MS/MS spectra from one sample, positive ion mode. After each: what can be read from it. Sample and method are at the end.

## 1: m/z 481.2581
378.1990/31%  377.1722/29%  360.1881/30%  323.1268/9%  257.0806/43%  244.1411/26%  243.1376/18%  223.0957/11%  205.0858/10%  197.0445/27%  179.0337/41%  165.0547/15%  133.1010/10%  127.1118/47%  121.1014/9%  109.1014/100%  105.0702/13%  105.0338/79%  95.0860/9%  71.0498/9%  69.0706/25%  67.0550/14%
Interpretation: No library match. No confident formula. Low-mass fragments fit 133.1010 C10H13+, 127.1118 C8H15O+, 121.1014 C9H13+, 109.1014 C8H13+, 105.0702 C8H9+, 95.0860 C7H11+, 71.0498 C4H7O+, 69.0706 C5H9+, 67.0550 C5H7+. Energy setting: 27.5.

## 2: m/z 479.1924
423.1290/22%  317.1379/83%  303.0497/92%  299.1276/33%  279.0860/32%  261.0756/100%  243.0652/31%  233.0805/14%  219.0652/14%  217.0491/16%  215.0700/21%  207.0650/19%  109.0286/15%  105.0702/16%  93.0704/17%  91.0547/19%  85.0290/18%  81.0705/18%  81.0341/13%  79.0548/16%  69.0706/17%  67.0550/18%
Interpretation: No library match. Candidate ion formulas, none certain: C24H31O10+ 0.23. Low-mass fragments fit 109.0286 C6H5O2+, 105.0702 C8H9+, 93.0704 C7H9+, 91.0547 C7H7+, 85.0290 C4H5O2+, 81.0705 C6H9+, 81.0341 C5H5O+, 79.0548 C6H7+, 69.0706 C5H9+, 67.0550 C5H7+. Commonly read as 91.0547 (benzyl or tropylium), though other structures fit. Energy setting: 27.5.

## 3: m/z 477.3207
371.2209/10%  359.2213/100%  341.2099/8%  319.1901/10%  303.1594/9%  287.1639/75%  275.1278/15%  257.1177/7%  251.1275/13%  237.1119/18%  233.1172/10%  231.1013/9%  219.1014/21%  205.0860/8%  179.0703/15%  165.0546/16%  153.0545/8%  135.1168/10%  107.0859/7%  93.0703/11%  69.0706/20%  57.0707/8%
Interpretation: Best ion formula, uncertain: C28H45O6+. Energy setting: 27.5.
Peak assignments: 57.0707 C4H9+ | 69.0706 C5H9+ | 93.0703 C7H9+ | 107.0859 C8H11+ | 135.1168 C10H15+ | 153.0545 C8H9O3+ | 165.0546 C9H9O3+ | 179.0703 C10H11O3+ | 205.0860 C12H13O3+ | 219.1014 C13H15O3+ | 231.1013 C14H15O3+ | 233.1172 C14H17O3+ | 237.1119 C13H17O4+ | 251.1275 C14H19O4+ | 257.1177 C16H17O3+ | 275.1278 C16H19O4+ | 287.1639 C18H23O3+ (C10H22O3 lost) | 303.1594 C18H23O4+ (C10H22O2 lost) | 319.1901 C19H27O4+ (C9H18O2 lost) | 359.2213 C22H31O4+ (C6H14O2 lost)

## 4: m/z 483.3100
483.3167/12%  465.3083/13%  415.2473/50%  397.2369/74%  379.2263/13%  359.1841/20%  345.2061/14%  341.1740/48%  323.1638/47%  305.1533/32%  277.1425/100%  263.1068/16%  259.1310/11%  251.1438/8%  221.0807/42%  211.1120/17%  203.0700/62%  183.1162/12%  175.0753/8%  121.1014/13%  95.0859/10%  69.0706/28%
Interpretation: Best ion formula, uncertain: C30H43O5+. Energy setting: 27.5.
Peak assignments: 69.0706 C5H9+ | 95.0859 C7H11+ | 121.1014 C9H13+ | 175.0753 C11H11O2+ | 183.1162 C14H15+ | 203.0700 C12H11O3+ | 211.1120 C15H15O+ | 221.0807 C12H13O4+ | 251.1438 C18H19O+ | 263.1068 C18H15O2+ | 323.1638 C21H23O3+ (C9H20O2 lost) | 341.1740 C21H25O4+ (C9H18O lost) | 345.2061 C21H29O4+ (C9H14O lost) | 379.2263 C25H31O3+ (C5H12O2 lost) | 397.2369 C25H33O4+ (C5H10O lost) | 415.2473 C25H35O5+ (C5H8 lost) | 483.3167 precursor

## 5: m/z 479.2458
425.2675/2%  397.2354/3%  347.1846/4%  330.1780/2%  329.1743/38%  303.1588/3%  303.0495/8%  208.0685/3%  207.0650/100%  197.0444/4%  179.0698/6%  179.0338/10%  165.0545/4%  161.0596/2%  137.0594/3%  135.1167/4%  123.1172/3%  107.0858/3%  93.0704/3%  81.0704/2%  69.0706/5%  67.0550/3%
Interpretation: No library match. Candidate ion formulas, none certain: C26H39O6S+ 0.32. Low-mass fragments fit 69.0706 C5H9+. Energy setting: 27.5.

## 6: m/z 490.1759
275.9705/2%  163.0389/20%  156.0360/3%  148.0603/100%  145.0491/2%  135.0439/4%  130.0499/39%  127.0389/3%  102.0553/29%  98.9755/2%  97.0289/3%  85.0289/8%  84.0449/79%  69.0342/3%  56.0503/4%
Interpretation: Probably not a sample metabolite as such: magnesium adduct ion, MgC17H30N4O11+. Energy setting: 27.5.

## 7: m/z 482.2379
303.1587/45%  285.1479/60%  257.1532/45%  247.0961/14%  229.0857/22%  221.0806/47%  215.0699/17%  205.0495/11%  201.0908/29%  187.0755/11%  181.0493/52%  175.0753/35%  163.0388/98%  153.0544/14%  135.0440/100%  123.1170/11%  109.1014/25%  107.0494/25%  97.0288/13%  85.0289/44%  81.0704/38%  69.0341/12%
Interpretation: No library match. Candidate ion formulas, none certain: C24H36NO9+ 0.86. If right, neutral C24H32O9, [M+NH4]+. Assuming C24H36NO9+: assigned ions: 303.1587 C18H23O4+, 285.1479 C18H21O3+, 257.1532 C17H21O2+, 247.0961 C14H15O4+, 229.0857 C14H13O3+, 221.0806 C12H13O4+, 215.0699 C13H11O3+, 205.0495 C11H9O4+, 201.0908 C13H13O2+, 187.0755 C12H11O2+, 181.0493 C9H9O4+, 175.0753 C11H11O2+, 163.0388 C9H7O3+, 153.0544 C8H9O3+, 135.0440 C8H7O2+, 123.1170 C9H15+, 109.1014 C8H13+, 107.0494 C7H7O+, 97.0288 C5H5O2+, 85.0289 C4H5O2+, 81.0704 C6H9+, 69.0341 C4H5O+. Energy setting: 27.5.

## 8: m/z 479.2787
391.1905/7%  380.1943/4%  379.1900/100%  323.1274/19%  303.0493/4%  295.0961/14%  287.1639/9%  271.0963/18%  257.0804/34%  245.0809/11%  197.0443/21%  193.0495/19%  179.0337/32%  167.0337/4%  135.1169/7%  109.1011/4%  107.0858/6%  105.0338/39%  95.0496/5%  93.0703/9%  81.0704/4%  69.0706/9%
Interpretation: Best ion formula, uncertain: C30H39O5+. Energy setting: 27.5.
Peak assignments: 69.0706 C5H9+ | 81.0704 C6H9+ | 93.0703 C7H9+ | 95.0496 C6H7O+ | 105.0338 C7H5O+ | 107.0858 C8H11+ | 109.1011 C8H13+ | 135.1169 C10H15+ | 179.0337 C9H7O4+ | 193.0495 C10H9O4+ | 197.0443 C9H9O5+ | 245.0809 C14H13O4+ | 257.0804 C15H13O4+ | 271.0963 C16H15O4+ | 287.1639 C18H23O3+ (C12H16O2 lost) | 295.0961 C18H15O4+ (C12H24O lost) | 323.1274 C20H19O4+ (C10H20O lost) | 379.1900 C24H27O4+ (C6H12O lost) | 391.1905 C25H27O4+ (C5H12O lost)

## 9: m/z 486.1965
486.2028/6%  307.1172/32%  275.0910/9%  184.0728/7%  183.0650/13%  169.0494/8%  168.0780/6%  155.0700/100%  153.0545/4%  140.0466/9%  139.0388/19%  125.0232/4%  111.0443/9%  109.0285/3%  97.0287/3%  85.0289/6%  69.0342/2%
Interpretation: Best ion formula, uncertain: C22H32NO11+. Energy setting: 27.5.
Peak assignments: 85.0289 C4H5O2+ | 111.0443 C6H7O2+ | 139.0388 C7H7O3+ | 153.0545 C8H9O3+ | 155.0700 C8H11O3+ | 169.0494 C8H9O4+ | 183.0650 C9H11O4+ | 275.0910 C15H15O5+ | 307.1172 C16H19O6+ (C6H13NO5 lost) | 486.2028 precursor

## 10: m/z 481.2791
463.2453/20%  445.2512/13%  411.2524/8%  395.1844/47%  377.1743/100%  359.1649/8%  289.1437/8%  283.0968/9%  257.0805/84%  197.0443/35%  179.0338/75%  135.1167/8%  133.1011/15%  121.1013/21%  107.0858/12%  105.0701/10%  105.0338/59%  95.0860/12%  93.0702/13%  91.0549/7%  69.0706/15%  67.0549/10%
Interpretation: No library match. No confident formula. Low-mass fragments fit 135.1167 C10H15+, 133.1011 C10H13+, 121.1013 C9H13+, 107.0858 C8H11+, 105.0701 C8H9+, 95.0860 C7H11+, 93.0702 C7H9+, 91.0549 C7H7+, 69.0706 C5H9+, 67.0549 C5H7+. Energy setting: 27.5.

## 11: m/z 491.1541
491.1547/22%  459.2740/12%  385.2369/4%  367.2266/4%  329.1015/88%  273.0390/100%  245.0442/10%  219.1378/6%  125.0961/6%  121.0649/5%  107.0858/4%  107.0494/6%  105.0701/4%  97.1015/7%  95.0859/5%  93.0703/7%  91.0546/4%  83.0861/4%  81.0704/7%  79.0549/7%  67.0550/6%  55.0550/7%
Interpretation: Likely formula C24H26O11 ([M+H]+, ion C24H27O11+). Energy setting: 27.5.
Peak assignments: 55.0550 C4H7+ | 67.0550 C5H7+ | 79.0549 C6H7+ | 81.0704 C6H9+ | 83.0861 C6H11+ | 91.0546 C7H7+ | 93.0703 C7H9+ | 95.0859 C7H11+ | 97.1015 C7H13+ | 107.0494 C7H7O+ | 107.0858 C8H11+ | 121.0649 C8H9O+ | 125.0961 C8H13O+ | 219.1378 C14H19O2+ | 245.0442 C13H9O5+ | 273.0390 C14H9O6+ | 329.1015 C18H17O6+ (C6H10O5 lost) | 491.1547 precursor

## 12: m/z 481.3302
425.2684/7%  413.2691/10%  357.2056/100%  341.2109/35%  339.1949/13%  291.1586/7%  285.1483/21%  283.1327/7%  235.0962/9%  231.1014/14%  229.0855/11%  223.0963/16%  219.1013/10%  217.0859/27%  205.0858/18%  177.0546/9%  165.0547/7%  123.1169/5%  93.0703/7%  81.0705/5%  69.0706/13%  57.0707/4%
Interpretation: Best ion formula, uncertain: C31H45O4+. Energy setting: 27.5.
Peak assignments: 57.0707 C4H9+ | 69.0706 C5H9+ | 81.0705 C6H9+ | 93.0703 C7H9+ | 123.1169 C9H15+ | 165.0547 C9H9O3+ | 177.0546 C10H9O3+ | 205.0858 C12H13O3+ | 217.0859 C13H13O3+ | 219.1013 C13H15O3+ | 223.0963 C12H15O4+ | 229.0855 C14H13O3+ | 231.1014 C14H15O3+ | 235.0962 C13H15O4+ | 283.1327 C18H19O3+ (C13H26O lost) | 285.1483 C18H21O3+ (C13H24O lost) | 291.1586 C17H23O4+ (C14H22 lost) | 339.1949 C22H27O3+ (C9H18O lost) | 341.2109 C22H29O3+ (C9H16O lost) | 357.2056 C22H29O4+ (C9H16 lost) | 413.2691 C26H37O4+ (C5H8 lost) | 425.2684 C27H37O4+ (C4H8 lost)

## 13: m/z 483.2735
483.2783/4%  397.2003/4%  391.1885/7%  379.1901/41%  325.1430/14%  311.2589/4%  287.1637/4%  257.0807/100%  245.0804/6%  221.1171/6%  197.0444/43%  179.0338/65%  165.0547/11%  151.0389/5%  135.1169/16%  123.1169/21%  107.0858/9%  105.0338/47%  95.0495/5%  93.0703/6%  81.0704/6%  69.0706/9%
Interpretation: Likely formula C29H38O6 ([M+H]+, ion C29H39O6+). Energy setting: 27.5.
Peak assignments: 69.0706 C5H9+ | 81.0704 C6H9+ | 93.0703 C7H9+ | 95.0495 C6H7O+ | 105.0338 C7H5O+ | 107.0858 C8H11+ | 123.1169 C9H15+ | 135.1169 C10H15+ | 151.0389 C8H7O3+ | 165.0547 C9H9O3+ | 179.0338 C9H7O4+ | 197.0444 C9H9O5+ | 221.1171 C13H17O3+ | 245.0804 C14H13O4+ | 257.0807 C15H13O4+ | 287.1637 C18H23O3+ (C11H16O3 lost) | 325.1430 C20H21O4+ (C9H18O2 lost) | 379.1901 C24H27O4+ (C5H12O2 lost) | 397.2003 C24H29O5+ (C5H10O lost) | 483.2783 precursor

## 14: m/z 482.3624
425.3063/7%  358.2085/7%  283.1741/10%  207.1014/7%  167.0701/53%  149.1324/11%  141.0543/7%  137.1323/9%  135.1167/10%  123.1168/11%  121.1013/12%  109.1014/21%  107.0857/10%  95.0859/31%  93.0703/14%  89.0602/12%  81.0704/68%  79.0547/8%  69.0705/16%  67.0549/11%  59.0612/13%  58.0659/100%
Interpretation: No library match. No confident formula. Low-mass fragments fit 149.1324 C11H17+, 137.1323 C10H17+, 135.1167 C10H15+, 123.1168 C9H15+, 121.1013 C9H13+, 109.1014 C8H13+, 107.0857 C8H11+, 95.0859 C7H11+, 93.0703 C7H9+, 89.0602 C4H9O2+, 81.0704 C6H9+, 79.0547 C6H7+, 69.0705 C5H9+, 67.0549 C5H7+. Energy setting: 27.5.

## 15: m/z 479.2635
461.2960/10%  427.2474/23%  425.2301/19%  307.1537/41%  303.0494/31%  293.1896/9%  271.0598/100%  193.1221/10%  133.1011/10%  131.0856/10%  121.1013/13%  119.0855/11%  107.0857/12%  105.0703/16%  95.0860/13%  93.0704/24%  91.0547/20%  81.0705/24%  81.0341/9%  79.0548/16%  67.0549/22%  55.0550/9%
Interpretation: Best ion formula, uncertain: C26H39O8+. Energy setting: 27.5.
Peak assignments: 55.0550 C4H7+ | 67.0549 C5H7+ | 79.0548 C6H7+ | 81.0341 C5H5O+ | 81.0705 C6H9+ | 91.0547 C7H7+ | 93.0704 C7H9+ | 95.0860 C7H11+ | 105.0703 C8H9+ | 107.0857 C8H11+ | 119.0855 C9H11+ | 121.1013 C9H13+ | 131.0856 C10H11+ | 133.1011 C10H13+ | 193.1221 C12H17O2+ | 307.1537 C17H23O5+ (C9H16O3 lost)

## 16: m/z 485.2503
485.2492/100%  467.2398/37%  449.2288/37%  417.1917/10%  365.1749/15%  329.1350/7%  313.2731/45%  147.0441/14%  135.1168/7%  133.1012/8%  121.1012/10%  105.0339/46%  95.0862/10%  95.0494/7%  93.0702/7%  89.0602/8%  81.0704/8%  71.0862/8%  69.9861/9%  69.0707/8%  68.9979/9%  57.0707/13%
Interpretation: Best ion formula, uncertain: C26H38NaO7+. Energy setting: 27.5.
Peak assignments: 57.0707 C4H9+ | 68.9979 C3HO2+ | 69.0707 C5H9+ | 71.0862 C5H11+ | 81.0704 C6H9+ | 93.0702 C7H9+ | 95.0494 C6H7O+ | 95.0862 C7H11+ | 105.0339 C7H5O+ | 121.1012 C9H13+ | 133.1012 C10H13+ | 135.1168 C10H15+ | 147.0441 C9H7O2+ | 329.1350 C17H22NaO5+ (C9H16O2 lost) | 365.1749 C23H25O4+ (C3H13NaO3 lost) | 467.2398 C26H36NaO6+ (H2O lost) | 485.2492 precursor

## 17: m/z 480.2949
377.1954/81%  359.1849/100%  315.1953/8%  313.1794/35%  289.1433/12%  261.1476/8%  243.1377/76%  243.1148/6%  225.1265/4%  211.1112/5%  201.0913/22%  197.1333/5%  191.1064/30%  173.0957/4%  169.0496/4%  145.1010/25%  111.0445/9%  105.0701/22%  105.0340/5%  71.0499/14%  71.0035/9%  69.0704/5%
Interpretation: Best ion formula, uncertain: C26H42NO7+. Energy setting: 27.5.
Peak assignments: 69.0704 C5H9+ | 71.0499 C4H7O+ | 105.0340 C7H5O+ | 105.0701 C8H9+ | 111.0445 C6H7O2+ | 145.1010 C11H13+ | 173.0957 C12H13O+ | 191.1064 C12H15O2+ | 197.1333 C15H17+ | 201.0913 C13H13O2+ | 211.1112 C15H15O+ | 243.1377 C16H19O2+ | 289.1433 C17H21O4+ (C9H21NO3 lost) | 315.1953 C20H27O3+ (C6H15NO4 lost) | 377.1954 C21H29O6+ (C5H13NO lost)

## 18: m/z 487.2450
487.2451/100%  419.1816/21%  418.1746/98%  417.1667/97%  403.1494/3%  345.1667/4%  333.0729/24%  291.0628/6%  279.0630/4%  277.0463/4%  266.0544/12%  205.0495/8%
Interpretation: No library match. Candidate ion formulas, none certain: C29H36NaO5+ 0.10. Energy setting: 27.5.

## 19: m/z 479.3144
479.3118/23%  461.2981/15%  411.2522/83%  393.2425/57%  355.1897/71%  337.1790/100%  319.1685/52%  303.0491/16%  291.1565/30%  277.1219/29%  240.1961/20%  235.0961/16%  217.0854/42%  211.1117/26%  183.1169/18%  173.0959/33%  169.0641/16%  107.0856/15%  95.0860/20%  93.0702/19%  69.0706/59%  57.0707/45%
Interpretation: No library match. Candidate ion formulas, none certain: C31H43O4+ 0.64; C23H47N2O6S+ 0.12. Assuming C31H43O4+: main product ions: 411.2522 C26H35O4+, 393.2425 C26H33O3+, 355.1897 C22H27O4+, 337.1790 C22H25O3+, 319.1685 C22H23O2+, 277.1219 C19H17O2+, 235.0961 C13H15O4+, 217.0854 C13H13O3+, 211.1117 C15H15O+, 183.1169 C14H15+, 173.0959 C12H13O+, 169.0641 C12H9O+, 107.0856 C8H11+, 95.0860 C7H11+, 93.0702 C7H9+, 69.0706 C5H9+, 57.0707 C4H9+. Mass differences fit C5H8 to 411.2522. Energy setting: 27.5.

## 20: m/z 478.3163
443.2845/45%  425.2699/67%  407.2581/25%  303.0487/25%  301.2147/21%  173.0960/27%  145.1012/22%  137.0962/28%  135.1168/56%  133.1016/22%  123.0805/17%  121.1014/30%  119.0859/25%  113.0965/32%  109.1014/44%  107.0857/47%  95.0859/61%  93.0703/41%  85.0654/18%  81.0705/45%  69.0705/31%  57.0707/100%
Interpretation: Best ion formula, uncertain: C27H44NO6+. Energy setting: 27.5.
Peak assignments: 57.0707 C4H9+ | 69.0705 C5H9+ | 81.0705 C6H9+ | 85.0654 C5H9O+ | 93.0703 C7H9+ | 95.0859 C7H11+ | 107.0857 C8H11+ | 109.1014 C8H13+ | 113.0965 C7H13O+ | 119.0859 C9H11+ | 121.1014 C9H13+ | 123.0805 C8H11O+ | 133.1016 C10H13+ | 135.1168 C10H15+ | 137.0962 C9H13O+ | 145.1012 C11H13+ | 173.0960 C12H13O+ | 407.2581 C27H35O3+ (H9NO3 lost) | 425.2699 C27H37O4+ (2 H2O + NH3 lost)

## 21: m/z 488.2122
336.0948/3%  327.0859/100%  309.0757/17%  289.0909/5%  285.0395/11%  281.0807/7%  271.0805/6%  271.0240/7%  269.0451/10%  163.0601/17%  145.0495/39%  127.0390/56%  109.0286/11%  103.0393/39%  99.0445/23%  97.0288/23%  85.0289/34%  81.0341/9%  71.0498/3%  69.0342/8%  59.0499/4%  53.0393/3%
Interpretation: Likely formula C22H30O11 ([M+NH4]+, ion C22H34NO11+). Likely class: Saccharolipids. Energy setting: 27.5.
Ranked candidates for C22H30O11 [M+NH4]+: C=CCc1ccc(OC2OC(COC(=O)CC(C)(O)CC(=O)O)C(O)C(O)C2O)c(OC)c1 (in silico) 15% | not listed 85%
Peak assignments: 59.0499 C3H7O+ | 69.0342 C4H5O+ | 81.0341 C5H5O+ | 85.0289 C4H5O2+ | 97.0288 C5H5O2+ | 99.0445 C5H7O2+ | 103.0393 C4H7O3+ | 109.0286 C6H5O2+ | 127.0390 C6H7O3+ | 145.0495 C6H9O4+ | 163.0601 C6H11O5+ | 271.0805 C12H15O7+ | 289.0909 C12H17O8+ (C10H17NO3 lost)

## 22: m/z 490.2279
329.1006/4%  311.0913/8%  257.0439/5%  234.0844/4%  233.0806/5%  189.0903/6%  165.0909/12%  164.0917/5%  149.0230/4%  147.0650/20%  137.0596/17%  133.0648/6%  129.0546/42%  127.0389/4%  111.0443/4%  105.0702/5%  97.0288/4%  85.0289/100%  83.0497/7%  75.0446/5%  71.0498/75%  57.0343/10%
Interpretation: Tentatively Eugenol rutinoside, C=CCc1ccc(OC2OC(COC3OC(C)C(O)C(O)C3O)C(O)C(O)C2O)c(OC)c1 or a related isomer (C22H32O11, [M+NH4]+). Energy setting: 27.5.
Ranked candidates for C22H32O11 [M+NH4]+: Eugenol rutinoside, C=CCc1ccc(OC2OC(COC3OC(C)C(O)C(O)C3O)C(O)C(O)C2O)c(OC)c1 35% | not listed 65%
Peak assignments: 57.0343 C3H5O+ | 71.0498 C4H7O+ | 75.0446 C3H7O2+ | 83.0497 C5H7O+ | 85.0289 C4H5O2+ | 97.0288 C5H5O2+ | 105.0702 C8H9+ | 127.0389 C6H7O3+ | 129.0546 C6H9O3+ | 133.0648 C9H9O+ | 137.0596 C8H9O2+ | 147.0650 C6H11O4+ | 164.0917 C6H14NO4+ | 165.0909 C10H13O2+ | 189.0903 C12H13O2+ | 233.0806 C13H13O4+ | 257.0439 C14H9O5+

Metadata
Study organism: Hypericum longistylum
Mass spectrometer: Q Exactive
Data set: Reference metabolome of Hypericum longistylum, several tissues, redundant spectra removed
